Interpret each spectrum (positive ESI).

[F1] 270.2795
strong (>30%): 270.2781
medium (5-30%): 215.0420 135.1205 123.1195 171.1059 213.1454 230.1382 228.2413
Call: Tentative composition C17H36NO+. This scan alone may not settle the call. RT = 9.8 min

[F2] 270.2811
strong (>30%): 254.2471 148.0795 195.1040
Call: Tentative composition C17H36NO+. This scan alone may not settle the call. RT = 9.9 min

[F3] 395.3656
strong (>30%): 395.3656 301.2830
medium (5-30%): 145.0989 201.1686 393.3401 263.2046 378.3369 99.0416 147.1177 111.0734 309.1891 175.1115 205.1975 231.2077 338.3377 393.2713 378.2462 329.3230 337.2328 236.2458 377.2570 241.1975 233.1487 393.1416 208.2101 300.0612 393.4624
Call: Mass differences fit NH3 to 378.3369. Fragments with one fitting formula: 147.1177 C11H15+. RT = 9.8 min

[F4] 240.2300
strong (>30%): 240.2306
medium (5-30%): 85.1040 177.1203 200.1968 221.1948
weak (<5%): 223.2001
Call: The ion is C15H30NO+. This scan alone may not settle the call. RT = 9.9 min

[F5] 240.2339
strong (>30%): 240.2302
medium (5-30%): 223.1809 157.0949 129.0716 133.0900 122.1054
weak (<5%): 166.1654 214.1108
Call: Tentative composition C15H30NO+. This scan alone may not settle the call. RT = 9.7 min

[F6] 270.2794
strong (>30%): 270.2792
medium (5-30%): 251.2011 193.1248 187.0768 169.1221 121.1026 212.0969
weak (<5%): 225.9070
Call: Tentative composition C17H36NO+. This scan alone may not settle the call. RT = 9.8 min

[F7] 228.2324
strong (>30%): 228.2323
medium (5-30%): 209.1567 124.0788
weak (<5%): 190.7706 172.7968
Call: Tentative composition C14H30NO+. This scan alone may not settle the call. RT = 9.7 min

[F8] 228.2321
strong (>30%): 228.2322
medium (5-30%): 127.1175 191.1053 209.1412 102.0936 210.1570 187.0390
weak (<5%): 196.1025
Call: Tentative composition C14H30NO+. This scan alone may not settle the call. RT = 9.8 min

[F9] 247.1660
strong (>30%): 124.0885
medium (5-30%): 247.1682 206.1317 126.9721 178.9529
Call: Tentative composition C12H19N6+. This scan alone may not settle the call. Some main peaks are unassigned, so the spectrum may be mixed. RT = 9.9 min

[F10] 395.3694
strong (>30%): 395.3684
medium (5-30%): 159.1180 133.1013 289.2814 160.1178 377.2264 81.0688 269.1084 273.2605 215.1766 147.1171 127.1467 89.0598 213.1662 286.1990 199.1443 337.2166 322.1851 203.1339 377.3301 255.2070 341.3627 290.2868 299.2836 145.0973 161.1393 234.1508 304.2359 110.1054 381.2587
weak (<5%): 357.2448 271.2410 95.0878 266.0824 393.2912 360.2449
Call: Fragments with one fitting formula: 161.1393 C6H17N4O+, 147.1171 C11H15+, 133.1013 C10H13+, 127.1467 C9H19+, 89.0598 C4H9O2+. Often a marker: 89.0598 (polyethylene glycol unit); isomers are possible. RT = 9.8 min

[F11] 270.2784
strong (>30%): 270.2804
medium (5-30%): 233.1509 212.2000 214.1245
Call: Tentative composition C17H36NO+. RT = 9.9 min

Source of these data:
Sample origin: Homo sapiens
Instrument: maXis
Preparation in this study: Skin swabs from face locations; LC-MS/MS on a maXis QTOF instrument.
Material: facial skin swab
Treatment: Colgate facial cleanser
Time: day 14, 24 hours after use
Study: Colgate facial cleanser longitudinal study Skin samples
Tags: Facial cleanser, skin, temporal
MassIVE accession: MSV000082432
